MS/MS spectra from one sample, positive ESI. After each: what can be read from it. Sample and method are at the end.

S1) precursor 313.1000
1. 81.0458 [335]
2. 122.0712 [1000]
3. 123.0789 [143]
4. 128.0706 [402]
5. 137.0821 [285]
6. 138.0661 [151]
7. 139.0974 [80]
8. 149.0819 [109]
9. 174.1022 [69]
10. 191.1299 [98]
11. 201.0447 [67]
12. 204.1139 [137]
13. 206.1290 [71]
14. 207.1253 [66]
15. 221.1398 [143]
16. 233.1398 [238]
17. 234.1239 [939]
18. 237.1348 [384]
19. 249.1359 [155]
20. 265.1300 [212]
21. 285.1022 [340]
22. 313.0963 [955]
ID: Low-mass fragments fit 149.0819 C7H9N4+, 139.0974 C6H11N4+, 138.0661 C6H8N3O+, 137.0821 C6H9N4+, 128.0706 C6H10NO2+, 122.0712 C6H8N3+. RT 1.8 min.

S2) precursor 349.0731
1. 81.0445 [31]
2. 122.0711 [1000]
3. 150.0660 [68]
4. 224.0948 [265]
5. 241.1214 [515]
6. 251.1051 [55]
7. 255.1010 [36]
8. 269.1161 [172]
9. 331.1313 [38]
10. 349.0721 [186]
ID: Losses from the precursor: SO3 to 269.1161. Low-mass fragments fit 122.0711 C6H8N3+. RT 1.8 min.

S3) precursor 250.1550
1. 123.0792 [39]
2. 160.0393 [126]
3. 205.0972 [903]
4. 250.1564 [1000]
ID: Losses from the precursor: C2H7N to 205.0972. Candidate ion formulas, none certain: C13H20N3O2+ 0.72. Top candidate: [M+H]+ of C13H19N3O2. RT 1.8 min.

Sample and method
Source given for the study: environmental samples
Mass spectrometer: Q Exactive
Preparation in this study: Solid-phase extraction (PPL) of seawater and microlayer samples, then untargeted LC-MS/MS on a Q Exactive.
Setting: seaspray mesocosm
Extract: solid-phase extraction (PPL)
Material: total organic matter
Project: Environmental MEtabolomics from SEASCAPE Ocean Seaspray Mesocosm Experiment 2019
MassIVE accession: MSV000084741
